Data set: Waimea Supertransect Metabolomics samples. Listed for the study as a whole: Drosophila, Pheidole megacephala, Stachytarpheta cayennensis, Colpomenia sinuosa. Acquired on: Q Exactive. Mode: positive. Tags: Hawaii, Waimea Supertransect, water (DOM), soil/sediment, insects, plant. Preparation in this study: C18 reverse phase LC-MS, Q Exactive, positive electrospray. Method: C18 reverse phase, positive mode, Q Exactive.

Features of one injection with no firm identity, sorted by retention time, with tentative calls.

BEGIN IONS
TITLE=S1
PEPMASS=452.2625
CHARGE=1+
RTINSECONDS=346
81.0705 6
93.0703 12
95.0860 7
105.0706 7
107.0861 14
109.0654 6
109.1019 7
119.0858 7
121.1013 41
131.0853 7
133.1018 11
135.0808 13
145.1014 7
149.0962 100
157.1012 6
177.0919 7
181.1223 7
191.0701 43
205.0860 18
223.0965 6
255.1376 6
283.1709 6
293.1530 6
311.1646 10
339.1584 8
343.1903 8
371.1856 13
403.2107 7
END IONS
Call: Small ions: 157.1012 C12H13+, 145.1014 C11H13+, 133.1018 C10H13+, 131.0853 C10H11+, 121.1013 C9H13+, 119.0858 C9H11+, 109.1019 C8H13+, 109.0654 C7H9O+, 107.0861 C8H11+, 105.0706 C8H9+, 95.0860 C7H11+, 93.0703 C7H9+, 81.0705 C6H9+. Formula candidates: C24H38NO7+ (score 0.15, explains 96%); C22H39NNaO7+ (score 0.15, explains 100%). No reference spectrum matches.

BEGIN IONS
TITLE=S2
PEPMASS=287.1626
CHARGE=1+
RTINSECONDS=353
93.0708 3 C7H9+
95.0866 3 C7H11+
105.0709 2 C8H9+
107.0862 2 C8H11+
109.1018 3 C8H13+
119.0861 4 C9H11+
121.1016 3 C9H13+
131.0860 3 C10H11+
133.1016 2 C10H13+
147.1171 2 C11H15+
157.1019 5 C12H13+
161.0970 3 C11H13O+
171.1178 6 C13H15+
185.0972 4 C13H13O+
185.1331 4 C14H17+
199.1131 5 C14H15O+ loss of C4H8O2
203.1072 4 C13H15O2+ loss of C5H8O
209.1324 4 C16H17+ loss of C2H6O3
213.0922 7 C14H13O2+ loss of C4H10O
213.1286 5 C15H17O+ loss of C3H6O2
227.1076 5 C15H15O2+ loss of C3H8O
227.1424 11
241.1603 3 C17H21O+ loss of CH2O2
255.1383 10 C17H19O2+ loss of CH4O
269.1547 5 C18H21O2+ loss of H2O
269.1912 9
273.0768 7
287.1635 100 C18H23O3+ precursor
END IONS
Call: Ion formula C18H23O3+; adduct and structure open.

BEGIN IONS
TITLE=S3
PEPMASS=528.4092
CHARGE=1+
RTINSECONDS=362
85.1018 18 C6H13+
87.0448 5 C4H7O2+
89.0603 100 C4H9O2+
95.0862 6 C7H11+
109.1015 5 C8H13+
117.0912 5 C6H13O2+
119.0857 3
133.0860 59 C6H13O3+
177.1125 15 C8H17O4+
205.1228 3
221.1389 3
229.2151 3
371.2278 8 C16H35O9+
511.3839 4 C26H55O9+ loss of NH3
END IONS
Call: Tentatively CCCCCCCCCCOCCOCCOCCOCCOCCOCCOCCOCCO or a related isomer (C26H54O9, [M+NH4]+). Class: Organooxygen compounds.
Candidates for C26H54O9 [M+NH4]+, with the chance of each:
CCCCCCCCCCOCCOCCOCCOCCOCCOCCOCCOCCO (0.60)
none of these (0.40)

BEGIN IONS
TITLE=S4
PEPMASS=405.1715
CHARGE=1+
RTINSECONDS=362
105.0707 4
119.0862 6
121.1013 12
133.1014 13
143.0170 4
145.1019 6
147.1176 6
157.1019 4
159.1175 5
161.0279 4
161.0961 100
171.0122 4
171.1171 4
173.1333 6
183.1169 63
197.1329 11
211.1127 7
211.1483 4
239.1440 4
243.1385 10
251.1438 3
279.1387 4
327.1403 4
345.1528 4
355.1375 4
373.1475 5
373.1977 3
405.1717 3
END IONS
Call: Small ions: 173.1333 C13H17+, 147.1176 C11H15+, 145.1019 C11H13+, 133.1014 C10H13+, 121.1013 C9H13+, 119.0862 C9H11+. Formula candidates: C26H21N4O+ (score 0.36, explains 93%). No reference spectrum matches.

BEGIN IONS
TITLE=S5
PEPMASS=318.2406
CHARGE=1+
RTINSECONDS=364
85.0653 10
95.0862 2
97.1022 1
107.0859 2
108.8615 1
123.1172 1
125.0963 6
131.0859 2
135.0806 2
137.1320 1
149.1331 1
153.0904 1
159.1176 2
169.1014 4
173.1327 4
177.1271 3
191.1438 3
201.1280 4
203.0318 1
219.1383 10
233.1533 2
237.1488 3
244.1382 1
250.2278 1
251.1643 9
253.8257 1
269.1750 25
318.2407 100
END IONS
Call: Ion formula C18H33NNaO2+; adduct and structure open. This ion alone may not settle the call.

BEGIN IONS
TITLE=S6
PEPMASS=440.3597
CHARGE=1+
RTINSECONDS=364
85.1018 17 C6H13+
87.0446 4
89.0603 100 C4H9O2+
117.0914 4
131.0704 8 C6H11O3+
133.0861 65 C6H13O3+
177.1123 19 C8H17O4+
195.1234 4
239.1482 5
283.1753 38 C12H27O7+
423.3317 10 C22H47O7+ loss of NH3
END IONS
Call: Tentatively CCCCCCCCCCOCCOCCOCCOCCOCCOCCO or a related isomer (C22H46O7, [M+NH4]+). Class: Organooxygen compounds.
Candidates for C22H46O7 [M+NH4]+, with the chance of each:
CCCCCCCCCCOCCOCCOCCOCCOCCOCCO (0.45)
CC(C)CCCCCCCOCCOCCOCCOCCOCCOCCO (0.06)
none of these (0.49)

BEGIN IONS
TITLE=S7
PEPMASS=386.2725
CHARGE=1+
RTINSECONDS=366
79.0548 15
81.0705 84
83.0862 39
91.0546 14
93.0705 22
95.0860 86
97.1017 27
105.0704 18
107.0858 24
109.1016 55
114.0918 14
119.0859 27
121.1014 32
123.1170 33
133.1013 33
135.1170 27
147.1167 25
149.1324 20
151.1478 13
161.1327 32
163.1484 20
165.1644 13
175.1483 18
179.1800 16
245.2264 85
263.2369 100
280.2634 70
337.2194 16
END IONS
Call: Formula candidates: C21H40NO3S+ (score 0.81, explains 100%). If right, neutral C21H39NO3S, [M+H]+. Under C21H40NO3S+: peaks explained: 337.2194 C20H33O2S+, 280.2634 C18H34NO+, 263.2369 C18H31O+, 245.2264 C18H29+, 179.1800 C13H23+, 175.1483 C13H19+, 165.1644 C12H21+, 163.1484 C12H19+, 161.1327 C12H17+, 151.1478 C11H19+, 149.1324 C11H17+, 147.1167 C11H15+, 135.1170 C10H15+, 133.1013 C10H13+, 123.1170 C9H15+, 121.1014 C9H13+, 119.0859 C9H11+, 114.0918 C6H12NO+, 109.1016 C8H13+, 107.0858 C8H11+, 105.0704 C8H9+, 97.1017 C7H13+, 95.0860 C7H11+, 93.0705 C7H9+, 91.0546 C7H7+, 83.0862 C6H11+, 81.0705 C6H9+, 79.0548 C6H7+. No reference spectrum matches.

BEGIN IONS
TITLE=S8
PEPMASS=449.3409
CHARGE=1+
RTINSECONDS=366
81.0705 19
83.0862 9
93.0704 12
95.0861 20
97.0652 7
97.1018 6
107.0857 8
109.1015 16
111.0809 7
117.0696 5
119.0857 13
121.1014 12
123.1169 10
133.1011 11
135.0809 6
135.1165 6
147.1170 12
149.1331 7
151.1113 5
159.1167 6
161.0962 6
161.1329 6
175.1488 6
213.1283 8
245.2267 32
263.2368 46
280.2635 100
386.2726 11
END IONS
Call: Small ions: 161.1329 C12H17+, 159.1167 C12H15+, 149.1331 C11H17+, 147.1170 C11H15+, 135.1165 C10H15+, 135.0809 C9H11O+, 133.1011 C10H13+, 123.1169 C9H15+, 121.1014 C9H13+, 119.0857 C9H11+, 117.0696 C9H9+, 111.0809 C7H11O+, 109.1015 C8H13+, 107.0857 C8H11+, 97.1018 C7H13+, 97.0652 C6H9O+, 95.0861 C7H11+, 93.0704 C7H9+, 83.0862 C6H11+, 81.0705 C6H9+. No confident formula. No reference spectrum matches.

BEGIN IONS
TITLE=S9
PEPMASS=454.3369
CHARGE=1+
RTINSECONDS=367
85.1018 11 C6H13+
87.0448 28 C4H7O2+
89.0602 55 C4H9O2+
103.0394 100 C4H7O3+
103.0758 14 C5H11O2+
109.1020 4 C8H13+
117.0545 4 C5H9O3+
131.0705 22 C6H11O3+
133.0859 31 C6H13O3+
135.1165 5 C10H15+
147.0656 11 C6H11O4+
147.1021 5 C7H15O3+
157.1018 5 C12H13+
159.1170 4
163.0963 13 C7H15O4+
165.1122 5 C7H17O4+
175.0970 13 C8H15O4+
177.1123 11 C8H17O4+
191.0911 6 C8H15O5+
192.9705 4
193.1224 6 C12H17O2+
251.1479 8
269.1599 7 C11H25O7+
279.1448 8
297.1536 42
END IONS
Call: Tentatively CCCCCCCCCCOCCOCCOCCOCCOCCOCC(=O)O or a related isomer (C22H44O8, [M+NH4]+). Class: Carboxylic acids and derivatives.
Candidates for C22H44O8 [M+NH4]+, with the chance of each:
CCCCCCCCCCOCCOCCOCCOCCOCCOCC(=O)O (0.52)
none of these (0.48)

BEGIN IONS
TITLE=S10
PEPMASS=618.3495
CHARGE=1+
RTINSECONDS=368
83.0497 6 C5H7O+
101.0601 23 C5H9O2+
111.0444 58 C6H7O2+
117.0553 10 C5H9O3+
129.0547 52 C6H9O3+
147.0653 21 C6H11O4+
171.1383 5 C10H19O2+
175.0754 3
183.1018 32 C10H15O3+
201.1122 100 C10H17O4+
255.1588 11 C14H23O4+
311.1483 5 C16H23O6+
329.1599 9 C16H25O7+
383.2077 3
401.2166 23 C20H33O8+
529.2669 5 C26H41O11+ loss of C4H11NO
601.3218 10 C30H49O12+ loss of NH3
END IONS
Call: [M+NH4]+ of C30H48O12, probably (AA-BD)3 cyclic, O=C1CCCCC(=O)OCCCCOC(=O)CCCCC(=O)OCCCCOC(=O)CCCCC(=O)OCCCCO1. Class: Carboxylic acids and derivatives.
Candidates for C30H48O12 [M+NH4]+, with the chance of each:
(AA-BD)3 cyclic, O=C1CCCCC(=O)OCCCCOC(=O)CCCCC(=O)OCCCCOC(=O)CCCCC(=O)OCCCCO1 (0.81)
none of these (0.19)

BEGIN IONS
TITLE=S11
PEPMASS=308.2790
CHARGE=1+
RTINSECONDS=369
85.1018 23 C6H13+
89.0602 100
107.0706 5 C4H11O3+
117.0549 16 C5H9O3+
133.0860 28
151.0965 60 C6H15O4+
179.0915 4
291.2529 21 C16H35O4+ loss of NH3
END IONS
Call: Tentatively 2-[2-(2-decoxyethoxy)ethoxy]ethanol, CCCCCCCCCCOCCOCCOCCO or a related isomer (C16H34O4, [M+NH4]+). Class: Organooxygen compounds.
Candidates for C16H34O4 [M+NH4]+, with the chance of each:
2-[2-(2-decoxyethoxy)ethoxy]ethanol, CCCCCCCCCCOCCOCCOCCO (0.56)
2-[2-[2-(8-methylnonoxy)ethoxy]ethoxy]ethanol, CC(C)CCCCCCCOCCOCCOCCO (0.11)
none of these (0.33)

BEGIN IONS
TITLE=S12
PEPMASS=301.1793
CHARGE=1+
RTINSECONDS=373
81.0705 2 C6H9+
90.8977 3
93.0706 4 C7H9+
95.0861 4 C7H11+
105.0705 2 C8H9+
107.0862 4 C8H11+
109.1014 3 C8H13+
119.0857 2 C9H11+
131.0857 3 C10H11+
145.1014 3 C11H13+
157.1022 3 C12H13+
169.1013 3
183.1171 3 C14H15+
185.0959 3
185.1320 3
199.1123 3 C14H15O+
203.1456 3
213.0922 2
213.1268 3 C13H18NaO+ loss of C4H8O2
227.1434 5 C16H19O+ loss of CH7NaO2
241.1226 6
241.1586 4 C17H21O+ loss of H5NaO2
269.1177 4
269.1536 4
283.1704 4
283.2059 4
283.2823 2
301.1782 100 C17H26NaO3+ precursor
END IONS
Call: Ion formula C17H26NaO3+; adduct and structure open. This ion alone may not settle the call.

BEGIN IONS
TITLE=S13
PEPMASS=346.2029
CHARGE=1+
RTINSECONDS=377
223.1118 44
237.1288 5 C17H17O+
265.1223 100 C18H17O2+ loss of C2H11NO2
297.1484 53 C19H21O3+ loss of CH7NO
346.2055 3 C20H28NO4+ precursor
END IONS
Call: Ion C20H28NO4+, likely [M+NH4]+ of C20H24O4; structure open.

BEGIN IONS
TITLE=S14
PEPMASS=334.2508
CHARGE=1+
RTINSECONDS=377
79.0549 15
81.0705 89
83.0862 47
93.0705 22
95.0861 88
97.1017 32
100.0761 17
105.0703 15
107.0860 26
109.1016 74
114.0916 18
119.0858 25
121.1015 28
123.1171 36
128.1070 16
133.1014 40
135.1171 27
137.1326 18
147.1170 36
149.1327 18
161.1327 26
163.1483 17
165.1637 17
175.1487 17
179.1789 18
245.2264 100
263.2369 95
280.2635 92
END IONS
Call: Small ions: 165.1637 C12H21+, 163.1483 C12H19+, 161.1327 C12H17+, 149.1327 C11H17+, 147.1170 C11H15+, 137.1326 C10H17+, 135.1171 C10H15+, 133.1014 C10H13+, 123.1171 C9H15+, 121.1015 C9H13+, 119.0858 C9H11+, 109.1016 C8H13+, 107.0860 C8H11+, 105.0703 C8H9+, 100.0761 C5H10NO+, 97.1017 C7H13+, 95.0861 C7H11+, 93.0705 C7H9+, 83.0862 C6H11+, 81.0705 C6H9+, 79.0549 C6H7+. No confident formula. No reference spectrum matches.

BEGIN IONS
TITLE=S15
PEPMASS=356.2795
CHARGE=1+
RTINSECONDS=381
89.0602 14
93.0705 5 C7H9+
121.0650 38 C8H9O+
133.0859 9
139.0757 4
165.0911 28 C10H13O2+
227.1278 54 C12H19O4+
320.2560 100
END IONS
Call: Ion formula C20H38NO4+; adduct and structure open.

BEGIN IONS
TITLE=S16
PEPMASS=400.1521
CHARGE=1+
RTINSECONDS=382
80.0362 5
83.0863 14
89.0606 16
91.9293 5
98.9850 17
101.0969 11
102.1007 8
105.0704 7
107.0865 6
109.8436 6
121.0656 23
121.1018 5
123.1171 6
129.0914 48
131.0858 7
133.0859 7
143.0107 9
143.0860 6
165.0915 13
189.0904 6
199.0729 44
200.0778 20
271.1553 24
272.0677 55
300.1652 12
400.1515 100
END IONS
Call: Small ions: 143.0860 C11H11+, 131.0858 C10H11+, 129.0914 C7H13O2+, 123.1171 C9H15+, 121.1018 C9H13+, 121.0656 C8H9O+, 107.0865 C8H11+, 105.0704 C8H9+, 101.0969 C6H13O+, 89.0606 C4H9O2+, 83.0863 C6H11+. Formula candidates: C18H27NO7P+ (score 0.19, explains 86%). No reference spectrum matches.

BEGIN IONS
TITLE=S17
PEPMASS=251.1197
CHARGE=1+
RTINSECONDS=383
81.0704 2 C6H9+
91.0546 3 C7H7+
93.0701 2 C7H9+
95.0496 7 C6H7O+
95.0857 2 C7H11+
105.0705 3 C8H9+
107.0858 3 C8H11+
117.0701 3 C9H9+
131.0856 13 C10H11+
133.1015 3 C10H13+
135.0806 3 C9H11O+
145.1011 37 C11H13+
155.0855 3 C12H11+ loss of C3H9ClO
159.0806 8 C11H11O+ loss of C4H9Cl
159.1170 7 C12H15+ loss of C3H5ClO
173.0962 23 C12H13O+ loss of C3H7Cl
173.1328 3 C13H17+ loss of C2H3ClO
177.1277 8 C12H17O+ loss of C3H3Cl
187.1483 21 C14H19+ loss of CHClO
191.1438 3 C13H19O+ loss of C2HCl
195.0573 5 C11H12ClO+ loss of C4H8
201.1267 2
209.0732 2 C12H14ClO+ loss of C3H6
215.1425 8
219.1375 3
223.0890 2 C13H16ClO+ loss of C2H4
233.1544 3
251.1199 100 C15H20ClO+ precursor
END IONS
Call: Best ion formula, uncertain: C15H20ClO+.

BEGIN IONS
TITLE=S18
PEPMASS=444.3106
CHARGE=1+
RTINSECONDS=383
83.0861 20 C6H11+
98.9845 10 H4O4P+
101.0965 20 C6H13O+
125.0001 3
143.0103 13 C2H8O5P+
186.1489 4
199.0731 100 C6H16O5P+
299.1619 72 C12H28O6P+
399.2510 41 C18H40O7P+ loss of C2H7N
END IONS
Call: Ion C20H47NO7P+, likely [M+NH4]+ of C20H43O7P; structure open.
Candidates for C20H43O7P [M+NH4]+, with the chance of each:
CCCCCCOCCOP(=O)(OCCOCCCC)OCCOCCCC (in silico) (0.10)
none of these (0.90)

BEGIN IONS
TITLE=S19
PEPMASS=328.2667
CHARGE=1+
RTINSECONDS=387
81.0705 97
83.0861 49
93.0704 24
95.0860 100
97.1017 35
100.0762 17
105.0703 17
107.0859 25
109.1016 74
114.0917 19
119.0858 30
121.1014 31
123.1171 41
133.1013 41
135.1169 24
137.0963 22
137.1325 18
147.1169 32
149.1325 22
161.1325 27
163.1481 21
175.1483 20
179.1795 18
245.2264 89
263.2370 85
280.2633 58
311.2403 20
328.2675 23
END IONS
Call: Precursor loses NH3 to 311.2403, CH4S to 280.2633. Small ions: 137.1325 C10H17+, 123.1171 C9H15+, 121.1014 C9H13+, 119.0858 C9H11+, 114.0917 C6H12NO+, 109.1016 C8H13+, 107.0859 C8H11+, 105.0703 C8H9+, 100.0762 C5H10NO+, 97.1017 C7H13+, 95.0860 C7H11+, 93.0704 C7H9+, 83.0861 C6H11+, 81.0705 C6H9+. Formula candidates: C19H38NOS+ (score 0.39, explains 100%). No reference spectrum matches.
